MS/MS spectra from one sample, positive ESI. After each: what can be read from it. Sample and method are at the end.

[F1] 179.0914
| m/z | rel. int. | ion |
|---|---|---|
| 73.029 | 100 | C3H5O2+ |
| 56.965 | 12 |  |
| 89.060 | 11 | C4H9O2+ (loss of C3H6O3) |
| 155.975 | 8 |  |
| 119.049 | 5 |  |
| 97.992 | 5 |  |
| 58.066 | 3 |  |
| 116.002 | 3 |  |
ID: Ion formula probably C7H15O5+. It comes off at 1.3 min.
Possible structures for C7H14O5 [M+H]+ (probability): 0.23 2-[2-(2-hydroxyethoxy)ethoxy]ethyl formate, O=COCCOCCOCCO; 0.77 other

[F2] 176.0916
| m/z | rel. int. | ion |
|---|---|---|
| 87.044 | 100 | C4H7O2+ (loss of C3H7NO2) |
| 148.097 | 50 | C6H14NO3+ (loss of CO) |
| 153.937 | 22 |  |
| 104.071 | 22 | C4H10NO2+ (loss of C3H4O2) |
| 146.961 | 17 |  |
| 128.951 | 17 |  |
| 158.082 | 12 | C7H12NO3+ (loss of H2O) |
| 88.048 | 12 |  |
| 59.050 | 12 | C3H7O+ |
| 73.029 | 11 | C3H5O2+ |
ID: Ion formula probably C7H14NO4+. It comes off at 1.4 min.

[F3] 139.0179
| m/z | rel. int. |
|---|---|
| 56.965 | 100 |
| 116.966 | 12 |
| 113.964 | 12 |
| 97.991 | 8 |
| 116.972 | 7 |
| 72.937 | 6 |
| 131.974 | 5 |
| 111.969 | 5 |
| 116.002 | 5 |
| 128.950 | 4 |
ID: Reads as inorganic or metal-containing ion. It comes off at 1.1 min.

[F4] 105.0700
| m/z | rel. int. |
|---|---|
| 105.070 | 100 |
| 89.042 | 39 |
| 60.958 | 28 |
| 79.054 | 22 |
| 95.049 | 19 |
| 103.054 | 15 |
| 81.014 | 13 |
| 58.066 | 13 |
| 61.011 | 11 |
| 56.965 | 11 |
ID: The ion is C8H9+. May be an in-source fragment. It comes off at 1.0 min.

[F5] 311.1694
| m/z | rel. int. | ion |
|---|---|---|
| 89.060 | 100 | C4H9O2+ from *CCOCCO |
| 73.029 | 88 | C3H5O2+ |
| 133.086 | 49 |  |
| 283.174 | 9 |  |
| 177.112 | 9 | C8H17O4+ from *CCOCCOCCOCCO |
| 239.150 | 6 | C10H23O6+ (loss of C3H4O2) |
| 107.070 | 3 |  |
ID: Likely O=COCCOCCOCCOCCOCCOCCO (C13H26O8, [M+H]+). Class: Carboxylic acids and derivatives. It comes off at 0.9 min.
Possible structures for C13H26O8 [M+H]+ (probability): 0.71 O=COCCOCCOCCOCCOCCOCCO; 0.03 O=C(O)CCOCCOCCOCCOCCOCCO; 0.26 other

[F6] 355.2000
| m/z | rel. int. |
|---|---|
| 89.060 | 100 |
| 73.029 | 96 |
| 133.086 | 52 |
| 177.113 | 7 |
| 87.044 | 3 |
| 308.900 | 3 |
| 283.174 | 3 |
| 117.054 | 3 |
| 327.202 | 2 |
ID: Ranked ion formulas (unconfirmed): C17H33NaO4P+, score 0.28. Small ions: 89.060 C4H9O2+, 73.029 C3H5O2+. Possible markers: 89.060 (polyethylene glycol unit). It comes off at 1.1 min.

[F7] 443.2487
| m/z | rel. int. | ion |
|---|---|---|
| 73.029 | 100 | C3H5O2+ |
| 89.060 | 88 | C4H9O2+ |
| 133.086 | 49 |  |
| 87.044 | 10 | C4H7O2+ |
| 177.112 | 6 | C8H17O4+ |
| 80.948 | 4 |  |
| 303.762 | 3 |  |
| 161.152 | 3 |  |
| 120.922 | 2 |  |
| 84.927 | 2 |  |
ID: C19H39O11+; most likely C19H38O11 as [M+H]+. No structure assigned. It comes off at 1.5 min.
Possible structures for C19H38O11 [M+H]+ (probability): 0.17 O=COCCOCCOCCOCCOCCOCCOCCOCCOCCO (in silico); 0.05 O=C(O)CCOCCOCCOCCOCCOCCOCCOCCOCCO; 0.78 other

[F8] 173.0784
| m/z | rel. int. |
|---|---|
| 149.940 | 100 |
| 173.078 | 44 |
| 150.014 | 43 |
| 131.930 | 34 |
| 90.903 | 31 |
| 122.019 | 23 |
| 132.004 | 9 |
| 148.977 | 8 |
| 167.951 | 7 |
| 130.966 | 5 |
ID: Ion formula probably C6H14NaO4+. This scan alone may not settle the call. Some main peaks are unassigned, so the spectrum may be mixed. It comes off at 1.3 min.

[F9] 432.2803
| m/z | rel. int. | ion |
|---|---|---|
| 89.060 | 100 | C4H9O2+ from *CCOCCO |
| 133.086 | 76 |  |
| 177.113 | 22 | C8H17O4+ from *CCOCCOCCOCCO |
| 415.254 | 13 | C18H39O10+ (loss of NH3) |
| 80.948 | 9 |  |
| 87.044 | 5 | C4H7O2+ |
| 203.108 | 2 |  |
| 75.931 | 2 |  |
ID: Likely Nonaethylene glycol, OCCOCCOCCOCCOCCOCCOCCOCCOCCO (C18H38O10, [M+NH4]+). It comes off at 1.4 min.
Possible structures for C18H38O10 [M+NH4]+ (probability): 0.87 Nonaethylene glycol, OCCOCCOCCOCCOCCOCCOCCOCCOCCO; 0.13 other

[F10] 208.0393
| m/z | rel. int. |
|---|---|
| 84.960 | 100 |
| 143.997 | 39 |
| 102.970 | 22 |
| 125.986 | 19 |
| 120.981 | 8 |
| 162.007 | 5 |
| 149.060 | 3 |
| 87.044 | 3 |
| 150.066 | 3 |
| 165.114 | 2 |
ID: Reads as calcium adduct ion (CaC7H10N3O2+). It comes off at 1.5 min.

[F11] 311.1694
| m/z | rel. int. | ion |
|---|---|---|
| 89.060 | 100 | C4H9O2+ from *CCOCCO |
| 73.029 | 86 | C3H5O2+ |
| 133.086 | 44 |  |
| 239.149 | 9 | C10H23O6+ (loss of C3H4O2) |
| 177.113 | 7 | C8H17O4+ from *CCOCCOCCOCCO |
| 283.175 | 7 | C12H27O7+ (loss of CO) |
| 80.948 | 5 |  |
| 107.070 | 3 |  |
| 101.060 | 2 |  |
| 117.054 | 2 |  |
ID: Likely O=COCCOCCOCCOCCOCCOCCO (C13H26O8, [M+H]+). It comes off at 1.5 min.
Possible structures for C13H26O8 [M+H]+ (probability): 0.71 O=COCCOCCOCCOCCOCCOCCO; 0.03 O=C(O)CCOCCOCCOCCOCCOCCO; 0.26 other

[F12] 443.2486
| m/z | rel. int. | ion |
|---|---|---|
| 73.029 | 100 | C3H5O2+ |
| 89.060 | 85 | C4H9O2+ |
| 133.086 | 41 |  |
| 177.113 | 6 |  |
| 87.044 | 5 | C4H7O2+ |
| 205.107 | 4 |  |
| 86.097 | 3 |  |
| 88.940 | 3 |  |
| 280.124 | 3 |  |
| 80.948 | 3 |  |
ID: C19H39O11+; most likely C19H38O11 as [M+H]+. No structure assigned. It comes off at 1.2 min.
Possible structures for C19H38O11 [M+H]+ (probability): 0.17 O=COCCOCCOCCOCCOCCOCCOCCOCCOCCO (in silico); 0.05 O=C(O)CCOCCOCCOCCOCCOCCOCCOCCOCCO; 0.78 other

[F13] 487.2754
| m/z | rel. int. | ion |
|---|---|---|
| 73.029 | 100 | C3H5O2+ |
| 89.060 | 73 | C4H9O2+ |
| 133.086 | 43 |  |
| 87.044 | 6 | C4H7O2+ |
| 275.234 | 6 |  |
| 144.140 | 5 |  |
| 99.876 | 5 |  |
| 216.993 | 5 |  |
| 70.065 | 4 |  |
| 58.064 | 4 |  |
ID: Ion formula probably C21H43O12+. It comes off at 1.0 min.
Possible structures for C21H42O12 [M+H]+ (probability): 0.14 O=COCCOCCOCCOCCOCCOCCOCCOCCOCCOCCO (in silico); 0.86 other

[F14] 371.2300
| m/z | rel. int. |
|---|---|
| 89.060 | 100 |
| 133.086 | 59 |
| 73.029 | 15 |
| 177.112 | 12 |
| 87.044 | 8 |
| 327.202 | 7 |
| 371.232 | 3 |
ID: Small ions: 89.060 C4H9O2+, 87.044 C4H7O2+, 73.029 C3H5O2+. Possible markers: 89.060 (polyethylene glycol unit). It comes off at 1.5 min.

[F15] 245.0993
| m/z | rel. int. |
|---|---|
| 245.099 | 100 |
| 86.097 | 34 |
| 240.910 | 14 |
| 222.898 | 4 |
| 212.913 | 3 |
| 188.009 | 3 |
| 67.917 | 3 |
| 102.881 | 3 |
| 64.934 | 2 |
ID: Reads as inorganic or metal-containing ion. This scan alone may not settle the call. It comes off at 1.0 min.

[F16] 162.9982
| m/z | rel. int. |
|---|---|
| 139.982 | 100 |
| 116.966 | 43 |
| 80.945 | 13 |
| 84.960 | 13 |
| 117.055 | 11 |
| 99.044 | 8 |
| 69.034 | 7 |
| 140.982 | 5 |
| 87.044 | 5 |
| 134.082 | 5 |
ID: Reads as inorganic or metal-containing ion. This scan alone may not settle the call. It comes off at 1.1 min.

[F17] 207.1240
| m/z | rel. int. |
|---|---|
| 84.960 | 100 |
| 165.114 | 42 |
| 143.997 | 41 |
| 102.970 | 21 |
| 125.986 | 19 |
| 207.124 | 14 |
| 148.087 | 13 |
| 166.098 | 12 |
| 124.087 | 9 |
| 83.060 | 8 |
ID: Ion formula probably C10H15N4O+. The call may need more than this one scan. Some main peaks are unassigned, so the spectrum may be mixed. It comes off at 1.4 min.

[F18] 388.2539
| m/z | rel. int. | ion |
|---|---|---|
| 89.060 | 100 | C4H9O2+ from *CCOCCO |
| 133.086 | 59 |  |
| 371.227 | 19 | C16H35O9+ (loss of NH3) |
| 177.112 | 16 | C8H17O4+ from *CCOCCOCCOCCO |
| 87.044 | 5 | C4H7O2+ |
| 80.948 | 3 |  |
| 372.232 | 2 |  |
| 134.089 | 2 |  |
ID: Likely Octaethylene glycol, OCCOCCOCCOCCOCCOCCOCCOCCO (C16H34O9, [M+NH4]+). It comes off at 1.4 min.
Possible structures for C16H34O9 [M+NH4]+ (probability): 0.90 Octaethylene glycol, OCCOCCOCCOCCOCCOCCOCCOCCO; 0.10 other

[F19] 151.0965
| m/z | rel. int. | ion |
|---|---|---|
| 89.060 | 100 | C4H9O2+ (loss of C2H6O2) |
| 128.019 | 23 |  |
| 100.024 | 11 |  |
| 92.900 | 7 |  |
| 122.019 | 7 |  |
| 132.065 | 6 |  |
| 86.060 | 6 |  |
| 118.035 | 6 |  |
| 105.070 | 5 |  |
| 87.004 | 5 |  |
ID: [M+H]+ of C6H14O4; a weak lead is Triethylene glycol, OCCOCCOCCO or something close to it. Class: Organooxygen compounds. It comes off at 0.9 min.
Possible structures for C6H14O4 [M+H]+ (probability): 0.48 Triethylene glycol, OCCOCCOCCO; 0.52 other

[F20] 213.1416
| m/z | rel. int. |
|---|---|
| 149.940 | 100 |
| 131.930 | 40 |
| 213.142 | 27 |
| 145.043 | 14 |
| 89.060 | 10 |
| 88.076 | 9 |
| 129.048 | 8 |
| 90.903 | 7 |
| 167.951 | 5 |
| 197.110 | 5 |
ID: Unknown. It comes off at 1.4 min.

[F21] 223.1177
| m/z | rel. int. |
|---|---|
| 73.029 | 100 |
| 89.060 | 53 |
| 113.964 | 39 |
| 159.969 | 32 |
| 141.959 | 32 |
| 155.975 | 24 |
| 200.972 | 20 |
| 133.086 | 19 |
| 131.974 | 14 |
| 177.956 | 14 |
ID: Likely 2-[2-[2-(2-hydroxyethoxy)ethoxy]ethoxy]ethyl formate, O=COCCOCCOCCOCCO (C9H18O6, [M+H]+). Some main peaks are unassigned, so the spectrum may be mixed. It comes off at 1.3 min.

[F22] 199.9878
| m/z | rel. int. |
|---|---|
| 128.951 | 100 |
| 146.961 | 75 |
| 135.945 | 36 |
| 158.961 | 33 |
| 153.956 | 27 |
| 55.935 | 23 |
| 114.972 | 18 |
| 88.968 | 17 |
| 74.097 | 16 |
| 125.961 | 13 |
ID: Reads as inorganic or metal-containing ion. It comes off at 1.2 min.

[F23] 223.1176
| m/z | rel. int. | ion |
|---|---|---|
| 73.029 | 100 | C3H5O2+ |
| 89.060 | 49 | C4H9O2+ from *CCOCCO |
| 159.969 | 25 |  |
| 113.964 | 21 |  |
| 141.959 | 19 |  |
| 155.975 | 18 |  |
| 133.086 | 16 |  |
| 200.972 | 15 |  |
| 177.956 | 12 |  |
| 131.974 | 9 |  |
ID: Likely 2-[2-[2-(2-hydroxyethoxy)ethoxy]ethoxy]ethyl formate, O=COCCOCCOCCOCCO (C9H18O6, [M+H]+). Class: Carboxylic acids and derivatives. It comes off at 1.0 min.
Possible structures for C9H18O6 [M+H]+ (probability): 0.77 2-[2-[2-(2-hydroxyethoxy)ethoxy]ethoxy]ethyl formate, O=COCCOCCOCCOCCO; 0.23 other

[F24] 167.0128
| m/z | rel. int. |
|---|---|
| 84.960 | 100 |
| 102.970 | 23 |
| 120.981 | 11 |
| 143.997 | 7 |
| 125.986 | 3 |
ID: Reads as inorganic or metal-containing ion. It comes off at 1.2 min.

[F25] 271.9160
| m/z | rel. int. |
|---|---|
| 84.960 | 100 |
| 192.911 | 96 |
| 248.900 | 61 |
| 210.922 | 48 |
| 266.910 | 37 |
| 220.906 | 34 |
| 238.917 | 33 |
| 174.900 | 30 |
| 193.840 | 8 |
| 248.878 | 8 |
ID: Reads as inorganic or metal-containing ion. It comes off at 1.1 min.

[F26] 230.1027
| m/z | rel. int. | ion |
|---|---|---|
| 230.103 | 100 | precursor |
| 212.092 | 28 | C10H14NO4+ (loss of H2O) |
| 104.071 | 28 | C4H10NO2+ |
| 202.107 | 14 | C9H16NO4+ (loss of CO) |
| 98.060 | 13 | C5H8NO+ |
| 148.087 | 7 |  |
| 69.034 | 7 | C4H5O+ |
| 132.065 | 6 | C5H10NO3+ (loss of C5H6O2) |
| 99.044 | 5 | C5H7O2+ |
| 206.890 | 5 |  |
ID: Ion formula probably C10H16NO5+. It comes off at 1.1 min.

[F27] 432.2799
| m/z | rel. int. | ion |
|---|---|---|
| 89.060 | 100 | C4H9O2+ from *CCOCCO |
| 133.086 | 62 |  |
| 177.112 | 17 | C8H17O4+ from *CCOCCOCCOCCO |
| 415.254 | 15 | C18H39O10+ (loss of NH3) |
| 87.044 | 8 | C4H7O2+ |
| 86.097 | 2 |  |
| 221.138 | 2 |  |
ID: Likely Nonaethylene glycol, OCCOCCOCCOCCOCCOCCOCCOCCOCCO (C18H38O10, [M+NH4]+). It comes off at 1.0 min.
Possible structures for C18H38O10 [M+NH4]+ (probability): 0.88 Nonaethylene glycol, OCCOCCOCCOCCOCCOCCOCCOCCOCCO; 0.12 other

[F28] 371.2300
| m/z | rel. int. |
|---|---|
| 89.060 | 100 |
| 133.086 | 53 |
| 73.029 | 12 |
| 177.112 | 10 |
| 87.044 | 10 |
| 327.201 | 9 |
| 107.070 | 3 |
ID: Small ions: 89.060 C4H9O2+, 87.044 C4H7O2+, 73.029 C3H5O2+. Possible markers: 89.060 (polyethylene glycol unit). It comes off at 1.1 min.

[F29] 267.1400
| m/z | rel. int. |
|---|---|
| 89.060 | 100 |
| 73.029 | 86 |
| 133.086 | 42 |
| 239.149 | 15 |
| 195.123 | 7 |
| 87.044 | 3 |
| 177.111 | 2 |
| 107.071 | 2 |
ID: Small ions: 89.060 C4H9O2+, 73.029 C3H5O2+. Possible markers: 89.060 (polyethylene glycol unit). It comes off at 1.1 min.

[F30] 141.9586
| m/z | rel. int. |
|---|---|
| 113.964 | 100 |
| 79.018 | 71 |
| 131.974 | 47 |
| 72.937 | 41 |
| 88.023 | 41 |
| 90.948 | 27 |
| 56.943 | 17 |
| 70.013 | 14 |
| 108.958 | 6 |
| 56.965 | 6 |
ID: Reads as inorganic or metal-containing ion. It comes off at 1.1 min.

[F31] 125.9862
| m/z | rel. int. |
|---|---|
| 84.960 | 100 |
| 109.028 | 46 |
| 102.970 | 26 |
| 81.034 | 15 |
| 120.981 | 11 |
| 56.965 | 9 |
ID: Reads as calcium adduct ion (CaC3H4NO2+). It comes off at 1.2 min.

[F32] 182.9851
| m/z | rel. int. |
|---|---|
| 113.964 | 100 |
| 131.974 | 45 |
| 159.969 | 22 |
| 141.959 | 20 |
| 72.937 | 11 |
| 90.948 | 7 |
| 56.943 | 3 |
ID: Reads as inorganic or metal-containing ion. It comes off at 0.9 min.

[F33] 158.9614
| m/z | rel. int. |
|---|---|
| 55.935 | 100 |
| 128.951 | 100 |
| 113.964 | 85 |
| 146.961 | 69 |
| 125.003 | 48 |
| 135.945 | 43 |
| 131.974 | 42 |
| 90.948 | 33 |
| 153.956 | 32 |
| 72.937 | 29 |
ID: Reads as inorganic or metal-containing ion. It comes off at 1.1 min.

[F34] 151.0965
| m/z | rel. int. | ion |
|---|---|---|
| 89.060 | 100 | C4H9O2+ (loss of C2H6O2) |
| 87.004 | 26 |  |
| 128.019 | 21 |  |
| 88.004 | 20 |  |
| 97.010 | 14 |  |
| 113.964 | 12 |  |
| 100.024 | 8 |  |
| 104.071 | 7 |  |
| 115.964 | 6 |  |
| 131.974 | 6 |  |
ID: [M+H]+ of C6H14O4; a weak lead is Triethylene glycol, OCCOCCOCCO or something close to it. It comes off at 1.3 min.
Possible structures for C6H14O4 [M+H]+ (probability): 0.41 Triethylene glycol, OCCOCCOCCO; 0.59 other

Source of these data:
Instrument: Q Exactive
Run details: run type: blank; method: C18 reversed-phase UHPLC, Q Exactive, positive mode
Title: EMP 500 Metabolomics
